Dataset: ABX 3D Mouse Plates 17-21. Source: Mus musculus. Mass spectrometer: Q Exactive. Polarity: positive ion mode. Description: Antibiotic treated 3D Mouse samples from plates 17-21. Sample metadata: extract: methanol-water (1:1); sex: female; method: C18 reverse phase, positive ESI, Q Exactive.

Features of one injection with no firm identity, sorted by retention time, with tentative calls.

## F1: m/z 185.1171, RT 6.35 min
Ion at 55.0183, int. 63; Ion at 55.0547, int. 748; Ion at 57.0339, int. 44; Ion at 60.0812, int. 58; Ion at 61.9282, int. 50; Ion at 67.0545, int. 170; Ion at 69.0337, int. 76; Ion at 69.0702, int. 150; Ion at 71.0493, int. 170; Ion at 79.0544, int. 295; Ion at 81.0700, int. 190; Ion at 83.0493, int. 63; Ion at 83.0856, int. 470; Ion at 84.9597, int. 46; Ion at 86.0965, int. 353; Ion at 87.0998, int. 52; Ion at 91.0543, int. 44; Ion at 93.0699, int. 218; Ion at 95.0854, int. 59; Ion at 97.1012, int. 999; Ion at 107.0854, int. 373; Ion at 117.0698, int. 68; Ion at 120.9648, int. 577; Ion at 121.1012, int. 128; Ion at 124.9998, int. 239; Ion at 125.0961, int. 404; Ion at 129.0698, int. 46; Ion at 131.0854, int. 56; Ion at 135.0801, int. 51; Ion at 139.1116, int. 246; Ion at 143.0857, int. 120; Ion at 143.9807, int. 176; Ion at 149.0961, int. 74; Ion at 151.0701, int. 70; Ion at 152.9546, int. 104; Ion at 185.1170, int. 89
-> Mass differences fit CH2O2 to 139.1116, C2H4O2 to 125.0961, CH2O2 + H2O to 121.1012. Low-mass fragments fit 139.1116 C9H15O+, 125.0961 C8H13O+, 121.1012 C9H13+, 107.0854 C8H11+, 97.1012 C7H13+, 95.0854 C7H11+, 93.0699 C7H9+, 83.0856 C6H11+, 83.0493 C5H7O+, 81.0700 C6H9+, 79.0544 C6H7+, 71.0493 C4H7O+, 69.0702 C5H9+, 69.0337 C4H5O+, 67.0545 C5H7+, 60.0812 C3H10N+, 55.0547 C4H7+, 55.0183 C3H3O+. No confident formula. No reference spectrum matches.

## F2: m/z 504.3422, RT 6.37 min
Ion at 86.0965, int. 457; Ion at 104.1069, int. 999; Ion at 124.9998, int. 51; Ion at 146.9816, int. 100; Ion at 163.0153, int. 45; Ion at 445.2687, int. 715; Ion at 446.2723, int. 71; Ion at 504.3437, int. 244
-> Tentatively the lipid LPC O-16:0 (C24H52NO6P, [M+Na]+). Estimated probability 0.64.
Peak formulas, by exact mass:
  86.0965 = C5H12N+
  104.1069 = C5H14NO+
  146.9816 = C2H5NaO4P+
  445.2687 = C21H43NaO6P+ (C3H9N lost)
  504.3437 = C24H52NNaO6P+ precursor

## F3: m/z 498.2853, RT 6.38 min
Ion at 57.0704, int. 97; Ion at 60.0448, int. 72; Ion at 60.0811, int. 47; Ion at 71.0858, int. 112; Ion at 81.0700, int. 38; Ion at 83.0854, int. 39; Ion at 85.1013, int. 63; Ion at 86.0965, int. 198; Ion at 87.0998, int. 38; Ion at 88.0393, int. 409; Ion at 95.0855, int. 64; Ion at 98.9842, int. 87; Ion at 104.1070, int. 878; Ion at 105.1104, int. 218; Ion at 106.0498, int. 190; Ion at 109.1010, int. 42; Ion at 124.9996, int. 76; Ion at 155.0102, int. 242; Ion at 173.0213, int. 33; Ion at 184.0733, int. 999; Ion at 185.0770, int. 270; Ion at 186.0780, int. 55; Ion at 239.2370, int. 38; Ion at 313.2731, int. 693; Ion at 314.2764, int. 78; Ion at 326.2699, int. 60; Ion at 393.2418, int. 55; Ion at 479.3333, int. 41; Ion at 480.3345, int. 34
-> Low-mass fragments fit 106.0498 C3H8NO3+, 104.1070 C5H14NO+, 95.0855 C7H11+, 88.0393 C3H6NO2+, 86.0965 C5H12N+, 85.1013 C6H13+, 71.0858 C5H11+, 60.0448 C2H6NO+, 57.0704 C4H9+. Commonly read as 104.1070 (choline), though other structures fit. No confident formula. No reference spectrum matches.

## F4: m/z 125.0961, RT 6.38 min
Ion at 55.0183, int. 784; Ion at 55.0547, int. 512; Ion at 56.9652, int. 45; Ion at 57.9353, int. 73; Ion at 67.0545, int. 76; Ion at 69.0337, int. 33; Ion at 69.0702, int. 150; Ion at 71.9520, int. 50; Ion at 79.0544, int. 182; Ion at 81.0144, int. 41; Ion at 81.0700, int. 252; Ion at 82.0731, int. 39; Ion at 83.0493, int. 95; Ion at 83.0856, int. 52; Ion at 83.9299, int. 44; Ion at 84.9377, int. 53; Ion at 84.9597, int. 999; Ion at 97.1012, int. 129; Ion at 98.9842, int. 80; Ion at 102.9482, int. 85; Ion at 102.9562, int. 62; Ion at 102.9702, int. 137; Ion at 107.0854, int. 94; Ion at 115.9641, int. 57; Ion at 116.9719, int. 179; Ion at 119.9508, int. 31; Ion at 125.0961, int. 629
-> Ion formula C8H13O+; adduct and structure open. Possibly formed in the source. Estimated probability 0.99.
Peak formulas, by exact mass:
  55.0183 = C3H3O+ (C5H10 lost)
  55.0547 = C4H7+ (C4H6O lost)
  67.0545 = C5H7+ (C3H6O lost)
  69.0702 = C5H9+ (C3H4O lost)
  79.0544 = C6H7+ (C2H6O lost)
  81.0700 = C6H9+ (C2H4O lost)
  83.0493 = C5H7O+ (C3H6 lost)
  83.0856 = C6H11+ (C2H2O lost)
  97.1012 = C7H13+ (CO lost)
  107.0854 = C8H11+ (H2O lost)
  125.0961 = C8H13O+ precursor

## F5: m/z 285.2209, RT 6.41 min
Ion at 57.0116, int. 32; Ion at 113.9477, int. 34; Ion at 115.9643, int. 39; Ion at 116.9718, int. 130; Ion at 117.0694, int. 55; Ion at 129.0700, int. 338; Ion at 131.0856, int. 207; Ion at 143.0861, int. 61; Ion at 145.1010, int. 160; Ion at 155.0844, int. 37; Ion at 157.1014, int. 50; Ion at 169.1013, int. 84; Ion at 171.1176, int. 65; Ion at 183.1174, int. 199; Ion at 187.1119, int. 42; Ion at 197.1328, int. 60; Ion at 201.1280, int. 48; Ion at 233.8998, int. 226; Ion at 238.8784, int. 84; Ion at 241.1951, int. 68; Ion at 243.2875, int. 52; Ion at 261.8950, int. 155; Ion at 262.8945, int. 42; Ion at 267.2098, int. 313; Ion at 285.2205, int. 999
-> Ion formula probably C20H29O+. Estimated probability 0.77.
Peak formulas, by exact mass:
  117.0694 = C9H9+
  129.0700 = C10H9+
  131.0856 = C10H11+
  143.0861 = C11H11+
  145.1010 = C11H13+
  157.1014 = C12H13+
  169.1013 = C13H13+
  171.1176 = C13H15+
  183.1174 = C14H15+
  187.1119 = C13H15O+ (C7H14 lost)
  197.1328 = C15H17+ (C5H12O lost)
  201.1280 = C14H17O+ (C6H12 lost)
  241.1951 = C18H25+ (C2H4O lost)
  267.2098 = C20H27+ (H2O lost)
  285.2205 = C20H29O+ precursor

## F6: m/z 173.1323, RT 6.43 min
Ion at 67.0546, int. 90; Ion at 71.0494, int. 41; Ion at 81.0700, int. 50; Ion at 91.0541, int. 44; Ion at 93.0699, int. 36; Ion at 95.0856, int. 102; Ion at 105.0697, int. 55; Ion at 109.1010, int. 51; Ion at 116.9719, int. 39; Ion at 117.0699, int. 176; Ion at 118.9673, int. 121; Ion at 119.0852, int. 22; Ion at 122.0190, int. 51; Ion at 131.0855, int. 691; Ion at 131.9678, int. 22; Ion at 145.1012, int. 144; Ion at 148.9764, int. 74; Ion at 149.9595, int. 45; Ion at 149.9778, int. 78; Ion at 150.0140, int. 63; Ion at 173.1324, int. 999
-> Ion formula C13H17+; adduct and structure open. This scan alone may not settle the call. Estimated probability 0.94.
Peak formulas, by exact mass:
  67.0546 = C5H7+
  81.0700 = C6H9+ (C7H8 lost)
  91.0541 = C7H7+ (C6H10 lost)
  93.0699 = C7H9+ (C6H8 lost)
  95.0856 = C7H11+ (C6H6 lost)
  105.0697 = C8H9+ (C5H8 lost)
  109.1010 = C8H13+ (C5H4 lost)
  117.0699 = C9H9+ (C4H8 lost)
  131.0855 = C10H11+ (C3H6 lost)
  145.1012 = C11H13+ (C2H4 lost)
  173.1324 = C13H17+ precursor

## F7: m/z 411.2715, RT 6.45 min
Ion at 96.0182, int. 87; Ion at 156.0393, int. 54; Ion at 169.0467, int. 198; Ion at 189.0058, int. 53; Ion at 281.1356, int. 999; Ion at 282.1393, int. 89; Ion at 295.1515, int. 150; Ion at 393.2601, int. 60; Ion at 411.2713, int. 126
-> Candidate ion formulas, none certain: C21H40NaO6+, score 0.10. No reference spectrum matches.

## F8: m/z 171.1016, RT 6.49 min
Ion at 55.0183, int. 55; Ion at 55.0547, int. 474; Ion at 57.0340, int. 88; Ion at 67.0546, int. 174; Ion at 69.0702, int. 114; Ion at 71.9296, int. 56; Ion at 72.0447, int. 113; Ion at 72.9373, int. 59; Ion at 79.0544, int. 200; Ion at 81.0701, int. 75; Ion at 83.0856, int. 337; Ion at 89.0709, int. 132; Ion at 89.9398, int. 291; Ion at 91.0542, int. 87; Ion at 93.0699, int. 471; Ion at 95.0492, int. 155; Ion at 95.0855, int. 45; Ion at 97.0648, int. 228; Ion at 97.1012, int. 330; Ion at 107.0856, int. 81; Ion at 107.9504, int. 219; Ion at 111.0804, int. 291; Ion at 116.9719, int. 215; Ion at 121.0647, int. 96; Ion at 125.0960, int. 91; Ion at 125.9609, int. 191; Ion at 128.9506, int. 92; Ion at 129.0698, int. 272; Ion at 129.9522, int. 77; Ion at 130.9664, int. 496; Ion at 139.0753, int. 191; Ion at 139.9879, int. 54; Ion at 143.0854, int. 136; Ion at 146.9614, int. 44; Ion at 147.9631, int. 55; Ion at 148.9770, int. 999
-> C9H15O3+; most likely C9H14O3 as [M+H]+. No structure assigned.

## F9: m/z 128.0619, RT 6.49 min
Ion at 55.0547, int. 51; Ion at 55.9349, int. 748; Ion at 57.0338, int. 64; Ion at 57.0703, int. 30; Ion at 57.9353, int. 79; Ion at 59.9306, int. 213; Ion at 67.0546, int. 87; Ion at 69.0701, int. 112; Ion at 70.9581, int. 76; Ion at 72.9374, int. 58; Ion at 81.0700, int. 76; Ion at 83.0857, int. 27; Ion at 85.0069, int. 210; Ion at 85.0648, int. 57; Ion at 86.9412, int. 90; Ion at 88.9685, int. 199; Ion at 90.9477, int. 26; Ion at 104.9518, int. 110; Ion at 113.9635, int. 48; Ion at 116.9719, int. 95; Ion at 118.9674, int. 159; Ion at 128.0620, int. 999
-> Low-mass fragments fit 67.0546 C5H7+. No confident formula. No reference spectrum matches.

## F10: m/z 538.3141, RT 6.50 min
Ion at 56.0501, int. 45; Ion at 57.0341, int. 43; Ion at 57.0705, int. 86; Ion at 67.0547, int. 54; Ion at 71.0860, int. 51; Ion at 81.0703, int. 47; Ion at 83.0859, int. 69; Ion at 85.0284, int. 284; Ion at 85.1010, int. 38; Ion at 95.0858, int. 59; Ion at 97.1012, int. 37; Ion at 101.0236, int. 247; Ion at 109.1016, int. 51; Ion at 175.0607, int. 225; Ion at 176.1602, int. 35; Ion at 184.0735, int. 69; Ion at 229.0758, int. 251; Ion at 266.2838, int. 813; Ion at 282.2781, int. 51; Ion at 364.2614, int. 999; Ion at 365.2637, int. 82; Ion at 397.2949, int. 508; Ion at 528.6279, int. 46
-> Ion formula probably C25H49NO9P+. Estimated probability 0.62.
Peak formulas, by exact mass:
  56.0501 = C3H6N+
  57.0341 = C3H5O+
  57.0705 = C4H9+
  67.0547 = C5H7+
  71.0860 = C5H11+
  81.0703 = C6H9+
  83.0859 = C6H11+
  85.0284 = C4H5O2+
  95.0858 = C7H11+
  101.0236 = C4H5O3+
  109.1016 = C8H13+
  175.0607 = C7H11O5+
  184.0735 = C5H15NO4P+
  266.2838 = C18H36N+
  364.2614 = C18H39NO4P+
  397.2949 = C23H41O5+

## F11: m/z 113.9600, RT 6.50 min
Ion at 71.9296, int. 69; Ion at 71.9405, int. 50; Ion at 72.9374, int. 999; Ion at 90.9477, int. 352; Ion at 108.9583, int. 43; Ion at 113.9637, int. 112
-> Likely inorganic or metal-containing ion. Estimated probability 0.80.

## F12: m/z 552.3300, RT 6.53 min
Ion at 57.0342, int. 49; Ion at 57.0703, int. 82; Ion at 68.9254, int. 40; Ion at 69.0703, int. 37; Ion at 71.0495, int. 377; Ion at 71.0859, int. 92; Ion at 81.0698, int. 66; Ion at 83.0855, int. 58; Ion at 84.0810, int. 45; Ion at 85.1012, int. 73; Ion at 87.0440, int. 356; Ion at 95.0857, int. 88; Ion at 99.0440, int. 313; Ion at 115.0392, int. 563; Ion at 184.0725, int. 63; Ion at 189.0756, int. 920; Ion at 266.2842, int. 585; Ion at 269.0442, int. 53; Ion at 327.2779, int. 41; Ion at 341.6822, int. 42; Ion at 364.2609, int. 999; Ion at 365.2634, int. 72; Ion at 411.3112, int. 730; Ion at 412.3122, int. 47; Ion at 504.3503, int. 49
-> Ion formula probably C26H51NO9P+. Estimated probability 0.58.
Peak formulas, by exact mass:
  57.0342 = C3H5O+
  57.0703 = C4H9+
  71.0495 = C4H7O+
  71.0859 = C5H11+
  81.0698 = C6H9+
  83.0855 = C6H11+
  84.0810 = C5H10N+
  85.1012 = C6H13+
  87.0440 = C4H7O2+
  95.0857 = C7H11+
  99.0440 = C5H7O2+
  115.0392 = C5H7O3+
  184.0725 = C5H15NO4P+
  189.0756 = C8H13O5+
  266.2842 = C18H36N+
  364.2609 = C18H39NO4P+
  411.3112 = C24H43O5+

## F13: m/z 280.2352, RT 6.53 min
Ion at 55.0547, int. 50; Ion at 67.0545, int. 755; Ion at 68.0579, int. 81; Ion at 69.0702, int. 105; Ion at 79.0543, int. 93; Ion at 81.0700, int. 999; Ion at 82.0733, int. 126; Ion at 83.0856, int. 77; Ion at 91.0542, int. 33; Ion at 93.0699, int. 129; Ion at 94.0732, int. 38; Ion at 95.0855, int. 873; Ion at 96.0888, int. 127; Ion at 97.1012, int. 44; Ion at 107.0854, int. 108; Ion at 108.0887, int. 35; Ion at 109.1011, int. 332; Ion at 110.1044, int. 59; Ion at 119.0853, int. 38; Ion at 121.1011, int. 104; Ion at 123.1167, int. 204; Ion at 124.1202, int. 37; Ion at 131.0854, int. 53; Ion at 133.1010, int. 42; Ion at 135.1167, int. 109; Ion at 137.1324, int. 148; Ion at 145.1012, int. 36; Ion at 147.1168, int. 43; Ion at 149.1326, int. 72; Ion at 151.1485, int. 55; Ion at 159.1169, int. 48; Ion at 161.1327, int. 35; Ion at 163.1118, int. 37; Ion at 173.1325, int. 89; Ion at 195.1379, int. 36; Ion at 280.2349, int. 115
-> Ion formula C18H31O2+; adduct and structure open. Class: Fatty Acyls. The selected precursor is its M+1 isotope peak. Estimated probability 0.98.

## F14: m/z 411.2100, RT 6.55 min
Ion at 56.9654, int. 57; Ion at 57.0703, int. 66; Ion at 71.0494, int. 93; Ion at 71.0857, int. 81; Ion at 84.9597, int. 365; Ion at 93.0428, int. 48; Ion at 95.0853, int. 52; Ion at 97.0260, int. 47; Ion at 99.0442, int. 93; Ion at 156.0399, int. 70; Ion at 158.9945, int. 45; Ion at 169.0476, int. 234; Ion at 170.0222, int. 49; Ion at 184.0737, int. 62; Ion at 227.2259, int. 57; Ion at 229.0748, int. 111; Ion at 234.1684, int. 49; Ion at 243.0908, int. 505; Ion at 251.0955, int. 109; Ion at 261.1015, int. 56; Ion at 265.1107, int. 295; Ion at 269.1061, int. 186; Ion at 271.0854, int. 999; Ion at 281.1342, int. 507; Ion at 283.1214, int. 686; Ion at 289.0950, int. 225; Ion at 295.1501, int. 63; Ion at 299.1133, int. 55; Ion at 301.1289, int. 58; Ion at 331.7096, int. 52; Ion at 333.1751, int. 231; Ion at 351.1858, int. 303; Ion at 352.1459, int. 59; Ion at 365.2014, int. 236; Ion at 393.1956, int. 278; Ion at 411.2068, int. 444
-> Low-mass fragments fit 99.0442 C5H7O2+, 95.0853 C7H11+, 71.0857 C5H11+, 71.0494 C4H7O+, 57.0703 C4H9+. No confident formula. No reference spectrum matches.

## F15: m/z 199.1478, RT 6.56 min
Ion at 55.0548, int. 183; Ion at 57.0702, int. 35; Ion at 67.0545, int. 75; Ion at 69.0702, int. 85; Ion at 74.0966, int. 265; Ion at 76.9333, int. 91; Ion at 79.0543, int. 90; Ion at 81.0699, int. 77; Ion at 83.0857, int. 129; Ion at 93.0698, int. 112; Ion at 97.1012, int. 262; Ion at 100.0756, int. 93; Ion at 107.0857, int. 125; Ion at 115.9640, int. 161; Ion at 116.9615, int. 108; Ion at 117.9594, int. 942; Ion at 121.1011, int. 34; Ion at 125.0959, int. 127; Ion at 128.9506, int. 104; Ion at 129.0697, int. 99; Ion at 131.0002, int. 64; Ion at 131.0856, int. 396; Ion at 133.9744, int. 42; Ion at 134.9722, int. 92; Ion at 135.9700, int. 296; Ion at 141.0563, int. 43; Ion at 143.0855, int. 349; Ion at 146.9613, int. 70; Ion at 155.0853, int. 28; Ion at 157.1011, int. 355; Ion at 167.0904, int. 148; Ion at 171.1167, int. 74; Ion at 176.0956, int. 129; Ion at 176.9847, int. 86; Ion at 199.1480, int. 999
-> Ion formula C15H19+; adduct and structure open. Another ion of the same compound would help confirm this.
